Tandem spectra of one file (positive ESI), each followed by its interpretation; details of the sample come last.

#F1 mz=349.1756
(170.0949 : 13) C12H12N+, (214.0759 : 16) C17H10+•, (214.1170 : 18), (215.0903 : 19) C10H15O5+, (229.1370 : 23), (241.0993 : 18), (243.1101 : 34) C11H17NO5+•, (255.1129 : 12) C15H15N2O2+ (C3H10O3 lost), (257.1258 : 67) C12H19NO5+•, (283.1064 : 31) C16H15N2O3+ (C2H10O2 lost), (285.1232 : 82) C16H17N2O3+ (C2H8O2 lost), (301.1144 : 14), (303.1326 : 100) C16H19N2O4+ (C2H6O lost), (304.1356 : 12)
Call: Tentative composition C18H25N2O5+. Confidence 0.54. RT = 2.9 min

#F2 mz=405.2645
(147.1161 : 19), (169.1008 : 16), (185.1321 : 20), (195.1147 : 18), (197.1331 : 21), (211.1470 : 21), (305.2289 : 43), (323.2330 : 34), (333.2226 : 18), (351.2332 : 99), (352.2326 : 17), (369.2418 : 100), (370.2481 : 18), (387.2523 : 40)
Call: Composition C24H37O5+; not identified further. This scan alone may not settle the call. RT = 3.1 min

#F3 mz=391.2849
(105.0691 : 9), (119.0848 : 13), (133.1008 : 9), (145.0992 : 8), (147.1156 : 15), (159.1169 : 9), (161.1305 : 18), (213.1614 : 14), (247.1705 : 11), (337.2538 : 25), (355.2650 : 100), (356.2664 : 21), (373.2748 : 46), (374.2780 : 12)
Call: Composition C24H39O4+; not identified further. This scan alone may not settle the call. RT = 3.2 min

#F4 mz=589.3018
(299.1382 : 15) C17H19N2O3+, (318.1590 : 21) C20H20N3O+, (332.1734 : 17) C21H22N3O+, (333.1839 : 48) C23H25O2+, (334.1871 : 13), (346.1898 : 85) C22H24N3O+, (347.1940 : 25), (348.2057 : 20) C22H26N3O+, (392.1957 : 18) C23H26N3O3+, (406.2122 : 28) C24H28N3O3+, (464.2194 : 71) C31H30NO3+, (465.2252 : 58) C28H33O6+, (466.2297 : 22), (589.3013 : 100) C33H41N4O6+ (precursor)
Call: C33H41N4O6+; most likely C33H40N4O6 as [M+H]+. No structure assigned. Confidence 0.83. RT = 3.1 min.
Ranked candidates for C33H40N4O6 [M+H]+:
- CC=C1C(=CC2=NC(=Cc3[nH]c(CC4NC(=O)C(CC)=C4C)c(C)c3CCC(=O)O)C(CCC(=O)O)=C2C)NC(=O)C1C (in silico) 10%
- not listed 90%

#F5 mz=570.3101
(137.0934 : 7), (145.0960 : 11), (161.1322 : 47) C12H17+, (179.1060 : 9) C11H15O2+, (255.2099 : 27) C19H27+, (353.1770 : 31) C19H29O4S+, (394.3115 : 21) C24H44NOS+, (412.3217 : 31), (430.3319 : 17), (463.2477 : 8) C26H39O5S+, (492.2874 : 9) C28H44O5S+•, (510.2902 : 48), (511.2906 : 13), (570.3098 : 100) C29H48NO8S+ (precursor)
Call: C29H48NO8S+; most likely C29H47NO8S as [M+H]+. No structure assigned. Confidence 0.87. RT = 2.9 min

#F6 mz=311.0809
(84.0776 : 9), (92.0511 : 7), (97.0444 : 6), (108.0418 : 15), (127.0496 : 8) C5H7N2O2+, (134.0964 : 6) C9H12N+, (141.0540 : 17) C7H9O3+, (155.0679 : 6) C6H9N3O2+•, (156.0117 : 21) C6H6NO2S+, (156.0781 : 34), (162.1183 : 6), (173.0613 : 6), (245.1028 : 17) C12H13N4O2+ (H2O2S lost), (311.0809 : 100) C12H15N4O4S+ (precursor)
Call: Tentatively Sulfadimethoxine, COc1cc(NS(=O)(=O)c2ccc(N)cc2)nc(OC)n1 (C12H14N4O4S, [M+H]+). Confidence 0.56. RT = 2.9 min.
Ranked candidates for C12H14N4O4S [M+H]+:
- Sulfadimethoxine, COc1cc(NS(=O)(=O)c2ccc(N)cc2)nc(OC)n1 56%
- Sulfadoxine, COc1ncnc(NS(=O)(=O)c2ccc(N)cc2)c1OC 11%
- sulphamoprine, COc1cc(OC)nc(NS(=O)(=O)c2ccc(N)cc2)n1 7%
- COc1cc(NS(=O)(=O)c2ccc(N)cc2)nc(CO)n1 (in silico) 3%
- not listed 23%

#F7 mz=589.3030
(299.1411 : 17) C22H19O+, (316.1447 : 13), (331.1691 : 13) C23H23O2+, (332.1783 : 13), (333.1796 : 39) C18H25N2O4+, (343.1611 : 12) C14H23N4O6+, (346.1932 : 100) C24H26O2+•, (347.1961 : 19), (348.2092 : 29) C24H28O2+•, (406.2126 : 30), (464.2169 : 73) C26H30N3O5+, (465.2260 : 30) C28H33O6+, (466.2360 : 13) C31H32NO3+, (589.3022 : 77) C33H41N4O6+ (precursor)
Call: C33H41N4O6+; most likely C33H40N4O6 as [M+H]+. No structure assigned. Likely class: Tetrapyrroles and derivatives. Confidence 0.82. RT = 3.1 min.
Ranked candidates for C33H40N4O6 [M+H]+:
- CC=C1C(=CC2=NC(=Cc3[nH]c(CC4NC(=O)C(CC)=C4C)c(C)c3CCC(=O)O)C(CCC(=O)O)=C2C)NC(=O)C1C (in silico) 10%
- not listed 90%

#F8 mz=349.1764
(186.1210 : 8), (214.1104 : 13) C13H14N2O+•, (215.1133 : 8), (229.1310 : 25), (230.1177 : 7) C14H16NO2+, (241.1023 : 10), (255.1131 : 17) C15H15N2O2+ (C3H10O3 lost), (257.1281 : 100) C15H17N2O2+ (C3H8O3 lost), (258.1351 : 17) C15H18N2O2+•, (285.1205 : 23), (286.1239 : 8), (301.1174 : 11) C16H17N2O4+ (C2H8O lost), (303.1357 : 86), (304.1364 : 19)
Call: C18H25N2O5+; most likely C18H24N2O5 as [M+H]+. No structure assigned. This scan alone may not settle the call. Confidence 0.71. RT = 2.9 min

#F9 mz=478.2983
(171.0621 : 8), (197.1046 : 17) C10H15NO3+•, (208.1004 : 9) C8H18NO3S+, (211.1236 : 11), (239.1178 : 11), (269.1299 : 16), (299.1454 : 17), (358.1490 : 14), (359.1517 : 10), (380.3321 : 100) C27H42N+ (H2O4S lost), (381.3392 : 28) C27H43N+•, (382.3494 : 14), (398.3399 : 61) C27H44NO+ (SO3 lost), (478.2972 : 98) C27H44NO4S+ (precursor)
Call: Tentative composition C27H44NO4S+. Confidence 0.55. RT = 3.0 min

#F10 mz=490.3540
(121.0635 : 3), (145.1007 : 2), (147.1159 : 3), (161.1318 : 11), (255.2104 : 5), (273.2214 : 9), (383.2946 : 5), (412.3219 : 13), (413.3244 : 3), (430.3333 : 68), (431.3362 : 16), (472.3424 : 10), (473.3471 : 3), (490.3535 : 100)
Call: C29H48NO5+; most likely C29H47NO5 as [M+H]+. No structure assigned. RT = 3.1 min

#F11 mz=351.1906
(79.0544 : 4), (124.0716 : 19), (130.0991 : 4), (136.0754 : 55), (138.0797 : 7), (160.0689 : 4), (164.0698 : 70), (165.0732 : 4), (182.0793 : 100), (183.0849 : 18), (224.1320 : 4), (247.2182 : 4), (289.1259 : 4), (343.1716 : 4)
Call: Tentative composition C18H27N2O5+. This scan alone may not settle the call. Some main peaks are unassigned, so the spectrum may be mixed. RT = 2.8 min

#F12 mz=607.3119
(148.0745 : 68) C9H10NO+, (166.0849 : 100) C9H12NO2+, (167.0897 : 13), (273.1569 : 15), (291.1707 : 67) C16H23N2O3+, (299.1374 : 38) C17H19N2O3+, (301.1559 : 13), (357.1451 : 13), (452.2178 : 26), (462.2041 : 13) C31H28NO3+, (480.2134 : 45), (481.2216 : 14) C28H33O7+, (587.2841 : 20), (607.3126 : 17) C33H43N4O7+ (precursor)
Call: C33H43N4O7+; most likely C33H42N4O7 as [M+H]+. No structure assigned. Confidence 0.73. RT = 3.2 min

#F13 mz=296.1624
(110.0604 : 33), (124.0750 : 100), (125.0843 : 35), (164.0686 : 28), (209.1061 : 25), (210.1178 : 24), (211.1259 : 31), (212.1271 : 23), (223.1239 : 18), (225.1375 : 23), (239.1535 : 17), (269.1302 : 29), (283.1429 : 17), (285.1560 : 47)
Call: Low-mass fragments fit 110.0604 C6H8NO+. Formula: undetermined. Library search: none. RT = 2.9 min

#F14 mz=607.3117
(148.0759 : 39) C9H10NO+, (166.0851 : 100) C9H12NO2+, (273.1600 : 15) C16H21N2O2+, (291.1702 : 66) C16H23N2O3+, (292.1700 : 14) C20H22NO+, (299.1384 : 65) C17H19N2O3+, (301.1530 : 32) C17H21N2O3+, (357.1456 : 13), (452.2143 : 15) C25H30N3O5+, (480.2118 : 68) C26H30N3O6+, (481.2145 : 34), (482.2211 : 10) C30H30N2O4+•, (587.2866 : 30), (588.2833 : 11)
Call: C33H43N4O7+; most likely C33H42N4O7 as [M+H]+. No structure assigned. Confidence 0.73. RT = 3.2 min

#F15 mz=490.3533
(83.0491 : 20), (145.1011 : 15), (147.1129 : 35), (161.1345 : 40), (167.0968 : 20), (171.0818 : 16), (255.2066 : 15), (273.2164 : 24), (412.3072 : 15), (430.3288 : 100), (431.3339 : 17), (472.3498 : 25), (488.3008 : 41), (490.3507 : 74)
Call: Tentative composition C29H48NO5+. RT = 3.2 min

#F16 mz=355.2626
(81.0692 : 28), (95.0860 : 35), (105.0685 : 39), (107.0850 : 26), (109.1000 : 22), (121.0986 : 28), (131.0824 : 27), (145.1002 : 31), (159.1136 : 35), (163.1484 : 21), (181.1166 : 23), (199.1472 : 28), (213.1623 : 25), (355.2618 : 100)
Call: Composition C24H35O2+; not identified further. RT = 3.1 min

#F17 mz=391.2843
(107.0834 : 11), (131.0847 : 13) C10H11+, (145.1013 : 14) C11H13+, (147.1172 : 11) C11H15+, (161.1308 : 10), (199.1465 : 10) C15H19+, (207.1367 : 12) C13H19O2+, (211.1460 : 9), (337.2522 : 26) C24H33O+ (3 H2O lost), (355.2622 : 100) C24H35O2+ (2 H2O lost), (356.2672 : 26), (357.2711 : 12), (373.2739 : 25) C24H37O3+ (H2O lost), (374.2766 : 18)
Call: Likely cholic acid, CC(CCC(=O)O)C1CCC2C3C(O)CC4CC(O)CCC4(C)C3CC(O)C12C or a close isomer (C24H40O5, [M+H-H2O]+). Likely class: Steroids and steroid derivatives. Confidence 0.74. RT = 2.9 min.
Ranked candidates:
- cholic acid, CC(CCC(=O)O)C1CCC2C3C(O)CC4CC(O)CCC4(C)C3CC(O)C12C as [M+H-H2O]+ 18%
- CC(CCC(=O)O)C1CCC2C3CCC4CC(O)CCC4(C)C34OC4CC12C as [M+H]+ 4%
- 3beta-Hydroxy-11-oxo-5beta-cholan-24-oic Acid, CC(CCC(=O)O)C1CCC2C3CCC4CC(O)CCC4(C)C3C(=O)CC12C as [M+H]+ 4%
- CC(CCC(=O)O)C1CCC2C3C(O)CC4CC(O)CCC4(C)C3C(O)CC12C as [M+H-H2O]+ 4%
- 3alpha,12alpha,15alpha-Trihydroxy-5beta-cholan-24-oic Acid, CC(CCC(=O)O)C1CC(O)C2C3CCC4CC(O)CCC4(C)C3CC(O)C12C as [M+H-H2O]+ 4%
- not listed 66%

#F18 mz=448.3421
(95.0843 : 5) C7H11+, (128.0707 : 12) C6H10NO2+, (129.0707 : 4), (161.1304 : 20), (255.2100 : 9) C19H27+, (273.2249 : 7), (409.2469 : 6), (418.2509 : 4), (428.3112 : 12), (430.3325 : 100) C27H44NO3+ (H2O lost), (431.3444 : 13), (432.3420 : 9), (446.3275 : 5), (448.3370 : 16) C27H46NO4+ (precursor)
Call: Tentative composition C27H46NO4+. Confidence 0.86. RT = 2.9 min

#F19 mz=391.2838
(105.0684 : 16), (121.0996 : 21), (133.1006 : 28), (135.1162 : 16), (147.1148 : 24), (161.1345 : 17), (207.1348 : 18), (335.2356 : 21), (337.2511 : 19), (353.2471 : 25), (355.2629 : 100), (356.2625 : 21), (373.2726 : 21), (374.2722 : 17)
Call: Composition C24H39O4+; not identified further. RT = 3.2 min

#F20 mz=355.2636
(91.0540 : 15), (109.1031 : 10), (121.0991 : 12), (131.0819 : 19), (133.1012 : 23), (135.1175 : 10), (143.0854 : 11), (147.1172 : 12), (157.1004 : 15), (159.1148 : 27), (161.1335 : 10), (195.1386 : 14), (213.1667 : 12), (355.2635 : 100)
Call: Tentative composition C24H35O2+. RT = 3.2 min

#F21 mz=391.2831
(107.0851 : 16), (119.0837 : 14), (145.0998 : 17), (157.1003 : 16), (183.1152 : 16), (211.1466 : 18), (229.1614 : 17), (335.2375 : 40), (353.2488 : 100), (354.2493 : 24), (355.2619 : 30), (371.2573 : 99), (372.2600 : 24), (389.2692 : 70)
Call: Composition C24H39O4+; not identified further. RT = 3.1 min

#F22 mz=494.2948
(98.0947 : 2), (119.0849 : 2), (145.0600 : 2), (166.0821 : 2), (380.2992 : 2), (396.3246 : 73) C27H42NO+ (H2O4S lost), (397.3285 : 17), (398.3175 : 4), (414.3360 : 100) C27H44NO2+ (SO3 lost), (415.3382 : 24), (416.3450 : 6), (474.3582 : 3), (492.3685 : 3), (494.2921 : 53) C27H44NO5S+ (precursor)
Call: C27H44NO5S+; most likely C27H43NO5S as [M+H]+. No structure assigned. Confidence 0.79. RT = 2.9 min

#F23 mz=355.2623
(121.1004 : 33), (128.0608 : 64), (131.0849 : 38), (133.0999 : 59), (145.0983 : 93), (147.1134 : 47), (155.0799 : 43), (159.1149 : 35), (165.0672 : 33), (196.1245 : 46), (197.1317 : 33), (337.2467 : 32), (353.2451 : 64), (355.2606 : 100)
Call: Tentative composition C24H35O2+. RT = 3.2 min

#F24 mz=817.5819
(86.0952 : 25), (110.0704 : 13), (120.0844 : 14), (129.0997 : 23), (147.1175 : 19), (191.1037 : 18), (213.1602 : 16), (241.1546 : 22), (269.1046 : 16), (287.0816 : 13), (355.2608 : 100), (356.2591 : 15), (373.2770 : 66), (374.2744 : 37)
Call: Low-mass fragments fit 110.0704 C5H8N3+, 86.0952 C5H12N+. Possible markers: 86.0952 (leucine or isoleucine immonium). Formula: undetermined. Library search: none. RT = 3.0 min

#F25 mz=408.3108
(157.1016 : 12), (159.1200 : 10), (160.1256 : 12), (171.1143 : 12), (185.0984 : 11), (209.1313 : 16) C16H17+, (227.1386 : 19), (239.1740 : 10), (295.2066 : 11), (337.2512 : 75) C24H33O+ (H9NO3 lost), (338.2693 : 10) C20H36NO3+ (C4H6O lost), (354.2783 : 100) C24H36NO+ (3 H2O lost), (355.2830 : 33), (372.2861 : 32) C24H38NO2+ (2 H2O lost)
Call: C24H42NO4+; most likely C24H41NO4 as [M+H]+. No structure assigned. Likely class: Steroids and steroid derivatives. Confidence 0.79. RT = 3.2 min.
Ranked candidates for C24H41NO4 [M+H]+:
- CC(CCC(N)=O)C1CCC2C3C(O)CC4CC(O)CCC4(C)C3CC(O)C12C 39%
- CC(CCC(=O)O)C1CCC2C3C(O)CC4CC(N)CCC4(C)C3CC(O)C12C 6%
- not listed 55%

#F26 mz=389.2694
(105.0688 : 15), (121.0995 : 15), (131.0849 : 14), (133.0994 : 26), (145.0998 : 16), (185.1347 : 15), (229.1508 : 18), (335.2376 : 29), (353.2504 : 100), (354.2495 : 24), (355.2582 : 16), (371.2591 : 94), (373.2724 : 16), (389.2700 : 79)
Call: Precursor loses H2O to 371.2591, 3 H2O to 335.2376. Low-mass fragments fit 145.0998 C11H13+, 131.0849 C10H11+, 105.0688 C8H9+. Ranked ion formulas (unconfirmed): C21H41O4S+, score 0.09. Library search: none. RT = 3.1 min

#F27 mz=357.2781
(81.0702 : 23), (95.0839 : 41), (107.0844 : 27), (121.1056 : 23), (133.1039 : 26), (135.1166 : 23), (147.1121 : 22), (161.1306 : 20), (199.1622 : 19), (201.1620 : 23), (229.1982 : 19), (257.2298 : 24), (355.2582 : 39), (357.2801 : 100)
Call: Low-mass fragments fit 147.1121 C6H15N2O2+, 135.1166 C10H15+, 107.0844 C8H11+, 81.0702 C6H9+. Formula: undetermined. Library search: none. RT = 3.1 min

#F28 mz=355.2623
(105.0670 : 6), (107.0836 : 7), (119.0842 : 10) C9H11+, (131.0853 : 12) C10H11+, (133.1004 : 7) C10H13+, (145.1025 : 11), (147.1154 : 9) C11H15+, (157.0982 : 6), (159.1145 : 15), (171.1154 : 6) C13H15+, (201.1613 : 6), (213.1637 : 8) C16H21+, (337.2533 : 7) C24H33O+ (H2O lost), (355.2626 : 100) C24H35O2+ (precursor)
Call: Composition C24H35O2+; not identified further. Likely class: Steroids and steroid derivatives. Confidence 1.00. RT = 3.1 min

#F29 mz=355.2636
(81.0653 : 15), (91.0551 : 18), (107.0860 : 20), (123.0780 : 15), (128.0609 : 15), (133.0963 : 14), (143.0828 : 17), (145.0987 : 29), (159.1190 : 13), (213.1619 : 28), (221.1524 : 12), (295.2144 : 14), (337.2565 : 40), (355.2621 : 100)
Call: Tentative composition C24H35O2+. RT = 3.2 min

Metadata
Source: Homo sapiens
Acquired on: maXis
This injection: clinical group: healthy; method: reverse phase C18, ESI positive, maXis II; material: feces; extract: methanol-water (1:1)
Study: twin study
